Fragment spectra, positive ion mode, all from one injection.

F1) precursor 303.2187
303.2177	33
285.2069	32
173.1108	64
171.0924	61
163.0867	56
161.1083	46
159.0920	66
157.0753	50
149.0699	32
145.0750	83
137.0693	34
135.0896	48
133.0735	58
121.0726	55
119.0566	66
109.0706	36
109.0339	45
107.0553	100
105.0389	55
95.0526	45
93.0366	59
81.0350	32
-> Mass differences fit H2O to 285.2069. By mass alone: 159.0920 C10H11N2+. Possible markers: 159.0920 (tryptophan immonium). No confident formula. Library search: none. Retention 3 s.

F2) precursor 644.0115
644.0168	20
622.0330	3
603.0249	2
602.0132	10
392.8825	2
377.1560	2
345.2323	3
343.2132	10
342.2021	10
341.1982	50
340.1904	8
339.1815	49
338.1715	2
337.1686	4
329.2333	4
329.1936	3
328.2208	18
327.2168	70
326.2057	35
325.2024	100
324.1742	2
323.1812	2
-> Likely inorganic or metal-containing ion. This scan alone may not settle the call. Retention 6 s.

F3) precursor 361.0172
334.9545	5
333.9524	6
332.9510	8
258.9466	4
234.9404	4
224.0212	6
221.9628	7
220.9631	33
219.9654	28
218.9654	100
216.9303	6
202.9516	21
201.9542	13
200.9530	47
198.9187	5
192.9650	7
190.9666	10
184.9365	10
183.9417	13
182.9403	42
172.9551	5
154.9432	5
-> Likely inorganic or metal-containing ion. Retention 13 s.

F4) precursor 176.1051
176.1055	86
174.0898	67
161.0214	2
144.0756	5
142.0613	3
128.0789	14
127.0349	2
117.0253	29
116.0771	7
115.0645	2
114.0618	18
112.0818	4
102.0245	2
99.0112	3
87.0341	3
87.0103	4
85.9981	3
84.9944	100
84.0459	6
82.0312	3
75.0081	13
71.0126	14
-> By mass alone: 75.0081 C2H3O3+. No confident formula. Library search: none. Retention 14 s.

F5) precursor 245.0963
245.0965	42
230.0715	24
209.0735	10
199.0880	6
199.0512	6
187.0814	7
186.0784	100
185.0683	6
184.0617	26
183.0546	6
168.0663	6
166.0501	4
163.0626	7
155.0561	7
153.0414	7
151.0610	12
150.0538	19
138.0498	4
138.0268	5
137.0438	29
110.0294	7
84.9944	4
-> Mass differences fit 2 H2O to 209.0735. No confident formula. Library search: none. Retention 18 s.

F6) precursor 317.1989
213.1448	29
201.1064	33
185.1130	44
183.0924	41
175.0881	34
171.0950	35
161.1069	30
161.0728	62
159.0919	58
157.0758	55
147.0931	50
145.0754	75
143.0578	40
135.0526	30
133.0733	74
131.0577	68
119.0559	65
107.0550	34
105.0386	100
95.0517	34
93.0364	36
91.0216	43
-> By mass alone: 161.1069 C10H13N2+, 159.0919 C10H11N2+, 157.0758 C10H9N2+. Possible markers: 159.0919 (tryptophan immonium). No confident formula. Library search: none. Retention 57 s.

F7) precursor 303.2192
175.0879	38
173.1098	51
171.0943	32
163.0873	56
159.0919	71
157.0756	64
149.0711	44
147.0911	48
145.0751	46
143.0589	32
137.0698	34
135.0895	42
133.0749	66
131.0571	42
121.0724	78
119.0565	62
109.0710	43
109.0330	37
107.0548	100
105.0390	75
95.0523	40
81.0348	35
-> By mass alone: 159.0919 C10H11N2+, 157.0756 C10H9N2+. Possible markers: 159.0919 (tryptophan immonium). No confident formula. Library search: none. Retention 81 s.

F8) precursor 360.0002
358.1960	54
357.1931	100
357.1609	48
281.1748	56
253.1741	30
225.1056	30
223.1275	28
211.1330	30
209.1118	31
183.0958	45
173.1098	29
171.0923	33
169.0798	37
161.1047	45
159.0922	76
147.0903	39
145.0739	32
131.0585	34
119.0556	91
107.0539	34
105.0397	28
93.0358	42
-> By mass alone: 159.0922 C10H11N2+. Possible markers: 159.0922 (tryptophan immonium). No confident formula. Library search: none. Retention 93 s.

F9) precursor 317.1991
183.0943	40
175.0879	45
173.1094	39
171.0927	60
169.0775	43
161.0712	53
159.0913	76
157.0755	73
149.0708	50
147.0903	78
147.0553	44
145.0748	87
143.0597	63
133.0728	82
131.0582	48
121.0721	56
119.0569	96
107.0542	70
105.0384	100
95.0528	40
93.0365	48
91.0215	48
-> By mass alone: 159.0913 C10H11N2+, 157.0755 C10H9N2+. Possible markers: 159.0913 (tryptophan immonium). No confident formula. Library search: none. Retention 101 s.

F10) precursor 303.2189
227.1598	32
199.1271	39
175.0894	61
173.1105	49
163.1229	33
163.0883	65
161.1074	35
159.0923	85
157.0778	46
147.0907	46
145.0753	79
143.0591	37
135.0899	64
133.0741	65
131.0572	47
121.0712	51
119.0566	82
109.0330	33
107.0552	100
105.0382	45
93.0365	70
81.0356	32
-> By mass alone: 163.1229 C10H15N2+, 161.1074 C10H13N2+. No confident formula. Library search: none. Retention 114 s.

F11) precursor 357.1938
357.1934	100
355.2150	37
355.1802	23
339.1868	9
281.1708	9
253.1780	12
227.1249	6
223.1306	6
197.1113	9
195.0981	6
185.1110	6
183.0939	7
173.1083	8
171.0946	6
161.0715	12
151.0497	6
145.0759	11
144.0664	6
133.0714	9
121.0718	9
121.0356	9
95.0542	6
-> By mass alone: 145.0759 C9H9N2+. No confident formula. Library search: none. Retention 128 s.

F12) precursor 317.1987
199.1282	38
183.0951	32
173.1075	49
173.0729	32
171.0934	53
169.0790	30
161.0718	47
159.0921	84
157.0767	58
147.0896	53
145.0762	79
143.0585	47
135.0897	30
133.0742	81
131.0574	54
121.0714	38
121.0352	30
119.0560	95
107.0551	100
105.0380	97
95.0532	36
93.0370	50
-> By mass alone: 173.1075 C11H13N2+, 159.0921 C10H11N2+, 145.0762 C9H9N2+. Possible markers: 159.0921 (tryptophan immonium). No confident formula. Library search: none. Retention 137 s.

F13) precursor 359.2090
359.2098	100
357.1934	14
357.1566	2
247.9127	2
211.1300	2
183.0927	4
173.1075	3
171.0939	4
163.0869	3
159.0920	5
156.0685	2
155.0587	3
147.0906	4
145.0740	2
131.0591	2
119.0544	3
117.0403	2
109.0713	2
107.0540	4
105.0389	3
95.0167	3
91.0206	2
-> By mass alone: 173.1075 C11H13N2+, 159.0920 C10H11N2+. Possible markers: 159.0920 (tryptophan immonium). No confident formula. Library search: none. Retention 141 s.

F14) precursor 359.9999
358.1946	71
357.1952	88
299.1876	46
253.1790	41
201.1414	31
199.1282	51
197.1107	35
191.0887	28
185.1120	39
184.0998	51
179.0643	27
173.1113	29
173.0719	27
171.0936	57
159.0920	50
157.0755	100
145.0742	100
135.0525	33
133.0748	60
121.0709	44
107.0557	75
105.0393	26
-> By mass alone: 159.0920 C10H11N2+, 157.0755 C10H9N2+. Possible markers: 159.0920 (tryptophan immonium). No confident formula. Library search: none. Retention 145 s.

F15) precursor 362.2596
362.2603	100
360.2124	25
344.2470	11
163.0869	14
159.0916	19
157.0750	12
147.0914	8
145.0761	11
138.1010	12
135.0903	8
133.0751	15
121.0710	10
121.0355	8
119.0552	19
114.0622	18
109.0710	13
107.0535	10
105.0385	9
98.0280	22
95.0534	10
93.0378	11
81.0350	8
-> By mass alone: 159.0916 C10H11N2+, 147.0914 C9H11N2+, 145.0761 C9H9N2+. Possible markers: 159.0916 (tryptophan immonium). No confident formula. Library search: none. Retention 154 s.

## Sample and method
Organism: Sarcophyton glaucum
Acquired on: maXis
Preparation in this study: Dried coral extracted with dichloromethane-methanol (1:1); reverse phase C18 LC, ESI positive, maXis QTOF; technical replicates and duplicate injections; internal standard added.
Method: C18 reverse phase, ESI positive, maXis
Extract: dichloromethane-methanol (1:1)
Setting: Short Drop-Off
Material: soft coral crude extract
Latitude and longitude as deposited: 7.27 N, 134.53 E
Strain: S. glaucum clade F
Title: Sarcophyton coral samples from Palau
MassIVE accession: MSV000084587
